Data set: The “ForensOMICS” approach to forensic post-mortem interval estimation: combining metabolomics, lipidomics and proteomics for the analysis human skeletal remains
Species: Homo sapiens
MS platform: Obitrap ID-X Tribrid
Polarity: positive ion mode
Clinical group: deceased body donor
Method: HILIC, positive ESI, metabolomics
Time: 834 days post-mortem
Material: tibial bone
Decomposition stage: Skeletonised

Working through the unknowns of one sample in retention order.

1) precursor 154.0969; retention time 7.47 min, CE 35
**main peaks [25-100%]** 70.0647 [C4H8N+ (C3H4N2O lost)]; 97.0755 [C5H9N2+ (C2H3NO lost)]; 154.0968 [precursor]
**other peaks [0-25%]** 56.0489 [C3H6N+ (C4H6N2O lost)]; 62.9577; 85.0392 [C3H5N2O+ (C4H7N lost)]; 95.0599 [C5H7N2+ (C2H5NO lost)]; 109.0754 [C6H9N2+ (CH3NO lost)]; 125.0703 [C6H9N2O+ (CH3N lost)]; 131.8416; 149.8355
Call: Likely formula C7H11N3O ([M+H]+, ion C7H12N3O+).

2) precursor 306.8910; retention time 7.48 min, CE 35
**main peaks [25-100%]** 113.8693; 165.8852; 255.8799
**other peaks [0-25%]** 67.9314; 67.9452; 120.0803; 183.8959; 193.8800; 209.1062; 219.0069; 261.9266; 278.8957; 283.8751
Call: Reads as inorganic or metal-containing ion.

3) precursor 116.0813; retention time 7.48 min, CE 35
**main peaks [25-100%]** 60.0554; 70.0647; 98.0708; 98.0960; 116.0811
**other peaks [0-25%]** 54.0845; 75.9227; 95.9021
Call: Ion formula C4H10N3O+; adduct and structure open. A better scan would help confirm this.

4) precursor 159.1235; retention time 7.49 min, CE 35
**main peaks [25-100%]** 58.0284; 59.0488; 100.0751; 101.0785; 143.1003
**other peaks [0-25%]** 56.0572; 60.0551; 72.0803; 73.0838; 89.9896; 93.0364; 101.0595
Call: Ion formula C6H15N4O+; adduct and structure open. A better scan would help confirm this. Some main peaks are unassigned, so the spectrum may be mixed.

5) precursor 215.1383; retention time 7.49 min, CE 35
**main peaks [25-100%]** 70.0647 [C4H8N+]
**other peaks [0-25%]** 215.1383 [precursor]
Call: Likely formula C10H18N2O3 ([M+H]+, ion C10H19N2O3+). Likely class: Carboxylic acids and derivatives.
Candidates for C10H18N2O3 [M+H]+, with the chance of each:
- H-Pro-Val-OH, CC(C)C(NC(=O)C1CCCN1)C(=O)O, p=0.49
- something else, p=0.51

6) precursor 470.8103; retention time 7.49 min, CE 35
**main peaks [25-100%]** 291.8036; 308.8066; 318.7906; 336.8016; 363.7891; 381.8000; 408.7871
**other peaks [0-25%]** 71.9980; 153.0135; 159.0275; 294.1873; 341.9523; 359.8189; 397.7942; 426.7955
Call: Reads as inorganic or metal-containing ion.

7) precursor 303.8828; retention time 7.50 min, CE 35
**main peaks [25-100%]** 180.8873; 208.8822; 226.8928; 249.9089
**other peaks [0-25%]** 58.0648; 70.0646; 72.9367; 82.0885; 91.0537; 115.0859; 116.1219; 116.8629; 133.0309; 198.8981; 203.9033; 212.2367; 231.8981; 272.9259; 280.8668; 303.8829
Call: Reads as inorganic or metal-containing ion.

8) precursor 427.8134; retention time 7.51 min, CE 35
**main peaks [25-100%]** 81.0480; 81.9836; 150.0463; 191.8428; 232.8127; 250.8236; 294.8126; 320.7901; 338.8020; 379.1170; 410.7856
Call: Reads as inorganic or metal-containing ion.

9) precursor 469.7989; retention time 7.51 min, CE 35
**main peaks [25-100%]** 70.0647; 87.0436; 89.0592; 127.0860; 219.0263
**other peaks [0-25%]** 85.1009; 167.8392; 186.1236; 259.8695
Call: Formula: undetermined. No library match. The spectrum may be mixed.

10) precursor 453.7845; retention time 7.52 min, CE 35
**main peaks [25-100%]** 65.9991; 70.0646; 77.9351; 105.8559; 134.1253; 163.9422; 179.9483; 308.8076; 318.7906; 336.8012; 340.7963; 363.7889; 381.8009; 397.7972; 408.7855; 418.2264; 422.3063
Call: Reads as inorganic or metal-containing ion.

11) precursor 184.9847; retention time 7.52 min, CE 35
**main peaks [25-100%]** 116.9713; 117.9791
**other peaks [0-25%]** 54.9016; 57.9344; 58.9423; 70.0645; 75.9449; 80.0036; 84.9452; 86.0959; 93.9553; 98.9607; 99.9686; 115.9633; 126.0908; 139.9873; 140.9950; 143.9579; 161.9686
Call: Reads as inorganic or metal-containing ion.

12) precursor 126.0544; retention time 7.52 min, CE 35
**main peaks [25-100%]** 126.0543 [precursor]
**other peaks [0-25%]** 53.0382 [C4H5+ (C2H3NO2 lost)]; 53.0396; 54.0335 [C3H4N+ (C3H4O2 lost)]; 55.0175 [C3H3O+ (C3H5NO lost)]; 56.0491 [C3H6N+ (C3H2O2 lost)]; 56.9644; 57.0332 [C3H5O+ (C3H3NO lost)]; 70.0647 [C4H8N+ (C2O2 lost)]; 71.0123 [C3H3O2+ (C3H5N lost)]; 80.0490 [C5H6N+ (CH2O2 lost)]; 81.0329 [C5H5O+ (CH3NO lost)]; 84.9592; 102.9696; 108.0439 [C6H6NO+ (H2O lost)]; 109.0277 [C6H5O2+ (NH3 lost)]
Call: Likely formula C6H7NO2 ([M+H]+, ion C6H8NO2+).
Candidates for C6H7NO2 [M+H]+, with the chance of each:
- 7-methyl-4H-1,4-oxazepin-5-one, CC1=CC(=O)NC=CO1, p=0.09
- 2-methyl-4H-1,4-oxazepin-5-one, CC1=CNC(=O)C=CO1, p=0.06
- Cc1occc(=O)c1N (in silico), p=0.04
- 2-methyl-1,4-oxazepin-6-ol, CC1=CN=CC(O)=CO1, p=0.03
- Cc1c(N)occc1=O (in silico), p=0.03
- something else, p=0.75

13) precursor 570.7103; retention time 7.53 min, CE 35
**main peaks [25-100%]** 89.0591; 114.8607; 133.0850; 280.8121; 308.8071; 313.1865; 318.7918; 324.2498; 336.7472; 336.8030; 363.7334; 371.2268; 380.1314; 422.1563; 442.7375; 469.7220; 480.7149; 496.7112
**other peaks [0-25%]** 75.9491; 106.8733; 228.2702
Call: Reads as inorganic or metal-containing ion.

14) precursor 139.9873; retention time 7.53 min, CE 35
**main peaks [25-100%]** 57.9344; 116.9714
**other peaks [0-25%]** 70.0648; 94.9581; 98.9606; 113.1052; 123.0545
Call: Reads as inorganic or metal-containing ion.

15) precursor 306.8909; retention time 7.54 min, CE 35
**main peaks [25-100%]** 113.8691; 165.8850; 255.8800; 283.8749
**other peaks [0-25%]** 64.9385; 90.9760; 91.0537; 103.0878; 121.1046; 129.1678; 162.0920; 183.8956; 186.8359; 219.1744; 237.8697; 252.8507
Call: Reads as inorganic or metal-containing ion.

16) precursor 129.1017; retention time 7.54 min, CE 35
**main peaks [25-100%]** 72.0804 [C4H10N+ (C2H3NO lost)]; 129.1015 [precursor]
**other peaks [0-25%]** 50.0501; 56.9252; 112.0754 [C6H10NO+ (NH3 lost)]; 113.1175
Call: Likely formula C6H12N2O ([M+H]+, ion C6H13N2O+).
Candidates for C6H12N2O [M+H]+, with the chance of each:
- 2-amino-1-pyrrolidin-1-ylethanone, NCC(=O)N1CCCC1, p=0.28
- 2-amino-1-(2-methylazetidin-1-yl)ethanone, CC1CCN1C(=O)CN, p=0.04
- something else, p=0.68
